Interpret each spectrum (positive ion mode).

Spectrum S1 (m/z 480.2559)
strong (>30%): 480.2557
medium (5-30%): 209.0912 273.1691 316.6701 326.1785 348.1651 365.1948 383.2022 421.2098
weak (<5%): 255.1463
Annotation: Best ion formula, uncertain: C21H34N7O6+. A better scan would help confirm this. Eluted at 149 s.
Chance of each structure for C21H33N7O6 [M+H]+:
- 0.14 N=C(N)NCCCC(NC(=O)C1CCCN1C(=O)C1CCC(=O)N1)C(=O)N1CCCC1C(=O)O (in silico)
- 0.86 something else

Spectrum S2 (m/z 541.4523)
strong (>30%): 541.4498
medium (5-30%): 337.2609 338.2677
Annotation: Best ion formula, uncertain: C38H57N2+. A better scan would help confirm this. Eluted at 948 s.

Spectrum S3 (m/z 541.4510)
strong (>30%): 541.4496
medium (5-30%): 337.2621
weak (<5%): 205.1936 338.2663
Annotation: Fragments: 337.2621 C23H33N2+, 205.1936 C15H25+. Ion C38H57N2+, likely [M+H]+ of C38H56N2; structure open. Eluted at 949 s.
Chance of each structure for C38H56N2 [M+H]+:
- 0.48 Sandacrabin A, CC(C)=CCCC(C)=CCCC(C)=CCn1c(C=C(C)CCC=C(C)CCC=C(C)C)nc2cc(C)c(C)cc21
- 0.52 something else

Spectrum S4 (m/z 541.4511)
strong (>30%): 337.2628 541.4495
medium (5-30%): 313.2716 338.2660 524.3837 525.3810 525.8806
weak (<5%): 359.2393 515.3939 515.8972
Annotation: Best ion formula, uncertain: C38H57N2+. A better scan would help confirm this. Eluted at 955 s.

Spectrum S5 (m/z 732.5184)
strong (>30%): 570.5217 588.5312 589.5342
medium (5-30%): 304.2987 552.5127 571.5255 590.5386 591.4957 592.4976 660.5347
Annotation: Tentatively the lipid PE 34:2;O (C39H74NO9P, [M+H]+). Eluted at 990 s.

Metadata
Source: Sorangium cellulosum
Instrument: maXis 4G
Run details: medium: M medium; method: SPL-MS2; extract: culture extract; strain: So ce38
Study: Sorangium cellulosum So ce38 and So ceGT47, various media, auto-MS2 and SPL-MS2
Keywords: myxobacteria, Sorangium cellulosum, SPL-MS2
Repository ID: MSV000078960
